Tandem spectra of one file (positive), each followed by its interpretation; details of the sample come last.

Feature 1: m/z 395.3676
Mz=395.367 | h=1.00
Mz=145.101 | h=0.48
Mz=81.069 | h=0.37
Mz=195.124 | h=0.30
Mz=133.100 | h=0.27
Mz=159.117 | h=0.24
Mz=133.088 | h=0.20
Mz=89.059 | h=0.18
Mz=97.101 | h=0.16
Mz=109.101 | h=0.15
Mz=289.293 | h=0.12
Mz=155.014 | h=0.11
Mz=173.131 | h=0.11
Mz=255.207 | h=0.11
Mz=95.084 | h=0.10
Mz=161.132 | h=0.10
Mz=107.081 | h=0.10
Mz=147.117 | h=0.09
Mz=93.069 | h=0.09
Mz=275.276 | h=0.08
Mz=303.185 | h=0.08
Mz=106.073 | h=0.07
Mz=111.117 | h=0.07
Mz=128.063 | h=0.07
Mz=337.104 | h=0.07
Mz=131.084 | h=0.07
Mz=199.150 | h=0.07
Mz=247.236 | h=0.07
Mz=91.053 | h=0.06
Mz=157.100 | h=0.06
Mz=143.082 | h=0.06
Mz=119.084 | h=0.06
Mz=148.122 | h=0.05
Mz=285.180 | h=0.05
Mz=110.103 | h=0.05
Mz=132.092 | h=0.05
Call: Tentative composition C29H47+. This scan alone may not settle the call. RT = 6.5 min

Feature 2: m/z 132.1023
Mz=86.097 | h=1.00 | assignment=C5H12N+
Mz=132.102 | h=0.40 | assignment=precursor
Mz=118.966 | h=0.07
Mz=87.100 | h=0.06
Mz=113.947 | h=0.05
Mz=80.106 | h=0.05
Mz=97.009 | h=0.05
Call: Likely formula C6H13NO2 ([M+H]+, ion C6H14NO2+). Likely class: Carboxylic acids and derivatives. This scan alone may not settle the call. RT = 6.5 min.
Ranked candidates for C6H13NO2 [M+H]+: Leucine, CC(C)CC(N)C(=O)O, p=0.47; Isoleucine, CCC(C)C(N)C(=O)O, p=0.06; other, p=0.47

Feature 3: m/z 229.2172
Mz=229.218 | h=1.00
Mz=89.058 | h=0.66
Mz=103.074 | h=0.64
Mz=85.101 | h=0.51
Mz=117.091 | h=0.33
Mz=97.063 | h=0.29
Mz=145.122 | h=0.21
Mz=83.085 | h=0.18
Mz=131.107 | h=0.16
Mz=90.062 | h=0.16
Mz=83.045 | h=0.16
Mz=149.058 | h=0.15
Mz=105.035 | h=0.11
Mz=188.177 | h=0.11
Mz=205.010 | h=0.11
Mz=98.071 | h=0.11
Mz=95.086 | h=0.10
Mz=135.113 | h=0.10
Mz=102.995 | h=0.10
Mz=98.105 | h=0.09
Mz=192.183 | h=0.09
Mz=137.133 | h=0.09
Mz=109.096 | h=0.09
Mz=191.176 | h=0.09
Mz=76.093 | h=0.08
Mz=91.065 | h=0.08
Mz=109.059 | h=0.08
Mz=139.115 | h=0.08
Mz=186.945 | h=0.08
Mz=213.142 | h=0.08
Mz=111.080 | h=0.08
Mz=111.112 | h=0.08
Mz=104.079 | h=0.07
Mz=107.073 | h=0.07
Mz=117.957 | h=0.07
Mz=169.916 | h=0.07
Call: Fragments with one fitting formula: 131.107 C7H15O2+, 85.101 C6H13+, 83.085 C6H11+. RT = 6.4 min

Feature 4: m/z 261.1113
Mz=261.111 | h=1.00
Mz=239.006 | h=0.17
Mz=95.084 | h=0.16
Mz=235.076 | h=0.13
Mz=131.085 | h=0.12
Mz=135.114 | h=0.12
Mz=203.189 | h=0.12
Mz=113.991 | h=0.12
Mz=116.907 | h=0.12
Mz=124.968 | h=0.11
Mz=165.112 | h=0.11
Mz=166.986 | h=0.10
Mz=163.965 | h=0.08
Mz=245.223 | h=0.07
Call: Tentative composition C13H18NaO4+. This scan alone may not settle the call. RT = 6.5 min

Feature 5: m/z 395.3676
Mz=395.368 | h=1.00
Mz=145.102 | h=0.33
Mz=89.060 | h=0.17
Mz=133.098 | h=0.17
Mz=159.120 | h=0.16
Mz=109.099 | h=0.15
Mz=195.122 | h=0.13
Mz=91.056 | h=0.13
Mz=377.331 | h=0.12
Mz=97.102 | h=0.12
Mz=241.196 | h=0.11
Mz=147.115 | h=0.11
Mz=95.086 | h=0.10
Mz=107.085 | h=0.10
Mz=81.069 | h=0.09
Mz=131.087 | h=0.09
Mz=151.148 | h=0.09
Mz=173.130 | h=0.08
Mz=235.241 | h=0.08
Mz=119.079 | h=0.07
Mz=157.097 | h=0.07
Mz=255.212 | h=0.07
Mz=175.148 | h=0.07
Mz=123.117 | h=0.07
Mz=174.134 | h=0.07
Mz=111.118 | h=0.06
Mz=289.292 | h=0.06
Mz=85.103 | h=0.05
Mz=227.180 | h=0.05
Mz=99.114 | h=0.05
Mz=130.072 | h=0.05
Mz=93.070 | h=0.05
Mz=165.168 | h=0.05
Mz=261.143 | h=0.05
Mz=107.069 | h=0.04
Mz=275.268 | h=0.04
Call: Ion formula C29H47+; adduct and structure open. RT = 6.5 min

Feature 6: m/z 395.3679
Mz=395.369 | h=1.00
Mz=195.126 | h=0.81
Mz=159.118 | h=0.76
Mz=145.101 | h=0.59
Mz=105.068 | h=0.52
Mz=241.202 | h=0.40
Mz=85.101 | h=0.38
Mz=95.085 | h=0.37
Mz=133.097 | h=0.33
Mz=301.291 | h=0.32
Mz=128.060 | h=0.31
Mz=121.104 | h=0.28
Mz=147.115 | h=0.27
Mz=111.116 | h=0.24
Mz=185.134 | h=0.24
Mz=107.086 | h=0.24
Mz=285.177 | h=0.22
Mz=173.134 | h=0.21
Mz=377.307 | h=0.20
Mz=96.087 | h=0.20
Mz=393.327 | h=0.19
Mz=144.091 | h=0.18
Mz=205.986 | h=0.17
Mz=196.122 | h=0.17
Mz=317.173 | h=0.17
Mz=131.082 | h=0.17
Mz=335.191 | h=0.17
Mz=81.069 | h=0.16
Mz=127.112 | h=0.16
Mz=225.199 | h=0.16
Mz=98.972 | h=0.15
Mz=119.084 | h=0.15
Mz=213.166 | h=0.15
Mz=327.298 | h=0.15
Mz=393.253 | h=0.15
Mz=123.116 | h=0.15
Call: Ion formula C29H47+; adduct and structure open. This scan alone may not settle the call. Much of the strong signal is not assigned to this ion. RT = 6.5 min

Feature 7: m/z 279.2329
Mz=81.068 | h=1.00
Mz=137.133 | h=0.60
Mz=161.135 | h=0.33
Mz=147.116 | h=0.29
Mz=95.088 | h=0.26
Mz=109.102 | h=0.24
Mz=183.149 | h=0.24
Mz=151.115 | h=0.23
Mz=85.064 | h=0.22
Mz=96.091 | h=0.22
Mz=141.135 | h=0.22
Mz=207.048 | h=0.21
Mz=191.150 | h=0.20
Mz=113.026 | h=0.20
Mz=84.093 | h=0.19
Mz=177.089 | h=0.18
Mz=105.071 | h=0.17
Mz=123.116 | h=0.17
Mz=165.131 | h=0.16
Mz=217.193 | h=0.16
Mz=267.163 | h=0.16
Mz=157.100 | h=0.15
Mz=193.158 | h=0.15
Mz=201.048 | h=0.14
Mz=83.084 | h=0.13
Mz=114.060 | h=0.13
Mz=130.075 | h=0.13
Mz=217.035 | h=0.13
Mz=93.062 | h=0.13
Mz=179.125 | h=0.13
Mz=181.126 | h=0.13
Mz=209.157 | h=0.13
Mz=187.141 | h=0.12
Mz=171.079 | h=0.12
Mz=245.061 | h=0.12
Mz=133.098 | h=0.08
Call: Fragments with one fitting formula: 137.133 C10H17+, 105.071 C8H9+. RT = 6.4 min

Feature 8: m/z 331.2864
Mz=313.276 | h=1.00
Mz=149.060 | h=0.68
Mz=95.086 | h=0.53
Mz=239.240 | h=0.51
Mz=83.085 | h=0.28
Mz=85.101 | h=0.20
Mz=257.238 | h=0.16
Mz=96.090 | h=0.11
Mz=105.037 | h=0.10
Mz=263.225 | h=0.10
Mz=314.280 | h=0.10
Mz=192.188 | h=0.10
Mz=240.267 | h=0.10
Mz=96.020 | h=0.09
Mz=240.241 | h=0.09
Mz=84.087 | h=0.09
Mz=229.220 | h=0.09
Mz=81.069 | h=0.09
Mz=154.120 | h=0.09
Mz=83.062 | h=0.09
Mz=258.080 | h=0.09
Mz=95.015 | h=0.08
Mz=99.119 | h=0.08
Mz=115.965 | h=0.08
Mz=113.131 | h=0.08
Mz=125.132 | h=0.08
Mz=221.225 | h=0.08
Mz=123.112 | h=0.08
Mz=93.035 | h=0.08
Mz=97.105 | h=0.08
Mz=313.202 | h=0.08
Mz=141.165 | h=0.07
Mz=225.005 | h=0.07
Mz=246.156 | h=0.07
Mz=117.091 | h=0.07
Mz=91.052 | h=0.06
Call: Ion formula C19H39O4+; adduct and structure open. This scan alone may not settle the call. RT = 6.6 min

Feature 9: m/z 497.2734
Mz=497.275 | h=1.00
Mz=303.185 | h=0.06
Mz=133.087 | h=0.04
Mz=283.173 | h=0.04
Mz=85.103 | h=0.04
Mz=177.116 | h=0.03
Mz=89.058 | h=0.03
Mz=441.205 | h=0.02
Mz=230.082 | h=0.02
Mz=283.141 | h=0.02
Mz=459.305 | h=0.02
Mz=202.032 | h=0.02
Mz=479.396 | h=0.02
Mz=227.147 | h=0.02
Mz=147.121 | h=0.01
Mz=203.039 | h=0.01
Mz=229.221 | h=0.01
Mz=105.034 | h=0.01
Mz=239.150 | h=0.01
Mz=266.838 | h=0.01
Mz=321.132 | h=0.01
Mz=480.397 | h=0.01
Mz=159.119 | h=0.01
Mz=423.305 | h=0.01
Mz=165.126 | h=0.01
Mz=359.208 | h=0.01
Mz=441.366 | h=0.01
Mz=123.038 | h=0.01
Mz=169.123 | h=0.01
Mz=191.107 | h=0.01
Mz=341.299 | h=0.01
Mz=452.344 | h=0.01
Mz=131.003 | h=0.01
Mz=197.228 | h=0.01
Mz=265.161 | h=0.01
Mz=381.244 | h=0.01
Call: Ion formula C24H42NaO9+; adduct and structure open. Another ion of the same compound would help confirm this. RT = 6.5 min

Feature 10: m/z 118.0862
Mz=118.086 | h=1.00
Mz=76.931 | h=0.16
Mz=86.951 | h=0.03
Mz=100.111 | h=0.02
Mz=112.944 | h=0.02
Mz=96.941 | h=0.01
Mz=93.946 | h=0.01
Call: Tentative composition C5H12NO2+. RT = 6.5 min

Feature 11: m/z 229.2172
Mz=229.217 | h=1.00 | assignment=precursor
Mz=85.102 | h=0.46 | assignment=C6H13+
Mz=89.060 | h=0.40
Mz=103.075 | h=0.31 | assignment=C5H11O2+
Mz=83.084 | h=0.15
Mz=117.089 | h=0.12
Mz=95.084 | h=0.12
Mz=97.102 | h=0.12 | assignment=C7H13+
Mz=145.119 | h=0.11
Mz=83.049 | h=0.07 | assignment=C5H7O+
Mz=163.136 | h=0.07
Mz=121.087 | h=0.07
Mz=90.064 | h=0.07
Mz=75.042 | h=0.07
Mz=81.069 | h=0.06 | assignment=C6H9+
Mz=101.060 | h=0.06 | assignment=C5H9O2+
Mz=129.092 | h=0.06 | assignment=C7H13O2+
Mz=97.063 | h=0.06
Mz=190.093 | h=0.06
Mz=173.155 | h=0.05
Mz=187.169 | h=0.05 | assignment=C11H23O2+
Mz=139.055 | h=0.05
Mz=105.033 | h=0.05
Mz=149.063 | h=0.05
Mz=149.122 | h=0.04
Mz=159.051 | h=0.04
Mz=210.201 | h=0.04
Mz=111.117 | h=0.04 | assignment=C8H15+
Mz=93.064 | h=0.04
Mz=119.961 | h=0.04
Mz=152.115 | h=0.04
Mz=109.099 | h=0.04
Mz=113.963 | h=0.04
Mz=217.094 | h=0.04
Mz=163.992 | h=0.04
Mz=184.119 | h=0.04
Call: Likely formula C14H28O2 ([M+H]+, ion C14H29O2+). Likely class: Fatty Acyls. This scan alone may not settle the call. RT = 6.4 min.
Ranked candidates for C14H28O2 [M+H]+: Ethyl dodecanoate, CCCCCCCCCCCC(=O)OCC, p=0.07; Myristic acid, CCCCCCCCCCCCCC(=O)O, p=0.07; other, p=0.86

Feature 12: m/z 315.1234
Mz=149.060 | h=1.00 | assignment=C9H9O2+
Mz=105.034 | h=0.42 | assignment=C7H5O+
Mz=313.275 | h=0.31
Mz=150.060 | h=0.07
Mz=257.246 | h=0.04
Mz=119.084 | h=0.04
Mz=120.045 | h=0.04
Call: Tentatively Diethylene glycol dibenzoate, O=C(OCCOCCOC(=O)c1ccccc1)c1ccccc1 or a related isomer (C18H18O5, [M+H]+). This scan alone may not settle the call. RT = 6.6 min.
Ranked candidates for C18H18O5 [M+H]+: Diethylene glycol dibenzoate, O=C(OCCOCCOC(=O)c1ccccc1)c1ccccc1, p=0.35; other, p=0.65

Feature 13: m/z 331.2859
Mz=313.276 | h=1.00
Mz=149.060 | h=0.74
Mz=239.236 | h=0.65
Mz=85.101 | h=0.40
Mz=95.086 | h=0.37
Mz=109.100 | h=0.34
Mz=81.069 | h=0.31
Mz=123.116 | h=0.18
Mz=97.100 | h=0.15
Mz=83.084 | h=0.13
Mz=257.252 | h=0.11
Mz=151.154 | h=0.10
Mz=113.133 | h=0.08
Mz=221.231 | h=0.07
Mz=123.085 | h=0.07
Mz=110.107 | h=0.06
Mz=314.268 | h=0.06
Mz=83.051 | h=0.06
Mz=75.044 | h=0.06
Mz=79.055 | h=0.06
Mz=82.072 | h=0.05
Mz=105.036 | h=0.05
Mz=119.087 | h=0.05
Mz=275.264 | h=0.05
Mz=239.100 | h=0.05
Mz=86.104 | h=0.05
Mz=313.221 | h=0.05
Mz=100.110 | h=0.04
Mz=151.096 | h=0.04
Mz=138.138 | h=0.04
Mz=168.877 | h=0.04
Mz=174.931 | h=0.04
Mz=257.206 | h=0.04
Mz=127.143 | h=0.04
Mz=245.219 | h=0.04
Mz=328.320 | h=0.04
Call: Ion formula C19H39O4+; adduct and structure open. This scan alone may not settle the call. RT = 6.6 min

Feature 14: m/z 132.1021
Mz=86.096 | h=1.00 | assignment=C5H12N+
Mz=132.102 | h=0.39 | assignment=precursor
Mz=97.008 | h=0.11
Mz=87.095 | h=0.08
Mz=111.007 | h=0.08
Mz=90.007 | h=0.07
Mz=94.019 | h=0.07
Mz=109.016 | h=0.05
Mz=96.983 | h=0.05
Mz=115.964 | h=0.05
Call: Tentatively Leucine, CC(C)CC(N)C(=O)O or a related isomer (C6H13NO2, [M+H]+). Likely class: Carboxylic acids and derivatives. RT = 6.5 min.
Ranked candidates for C6H13NO2 [M+H]+: Leucine, CC(C)CC(N)C(=O)O, p=0.51; Isoleucine, CCC(C)C(N)C(=O)O, p=0.07; other, p=0.42

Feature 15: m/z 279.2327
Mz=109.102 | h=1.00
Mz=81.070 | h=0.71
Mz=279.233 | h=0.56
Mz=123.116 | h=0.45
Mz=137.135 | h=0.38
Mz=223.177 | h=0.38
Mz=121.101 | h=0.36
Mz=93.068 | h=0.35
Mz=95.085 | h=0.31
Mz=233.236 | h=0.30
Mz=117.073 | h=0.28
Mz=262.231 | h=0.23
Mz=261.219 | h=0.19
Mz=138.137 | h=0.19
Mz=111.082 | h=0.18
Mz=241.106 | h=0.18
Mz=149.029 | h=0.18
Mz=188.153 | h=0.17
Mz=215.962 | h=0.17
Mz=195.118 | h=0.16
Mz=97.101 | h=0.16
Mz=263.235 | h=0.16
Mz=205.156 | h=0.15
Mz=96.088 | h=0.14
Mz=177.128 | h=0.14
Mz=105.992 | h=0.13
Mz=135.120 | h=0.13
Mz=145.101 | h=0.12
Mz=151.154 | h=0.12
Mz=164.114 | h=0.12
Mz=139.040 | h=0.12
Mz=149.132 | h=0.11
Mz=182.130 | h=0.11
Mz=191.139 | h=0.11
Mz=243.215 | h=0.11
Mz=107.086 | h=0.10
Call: Ion formula C18H31O2+; adduct and structure open. RT = 6.5 min

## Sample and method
Sample origin: Homo sapiens
MS platform: maXis
Preparation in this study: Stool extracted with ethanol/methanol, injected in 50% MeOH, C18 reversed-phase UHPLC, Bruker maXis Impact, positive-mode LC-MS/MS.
Extract: ethanol extraction
Material: stool
Recent antibiotic use: Never
Clinical group: rotavirus vaccine responder
Study: CMI - UVA Fecal Metabolomics 10.11.2018
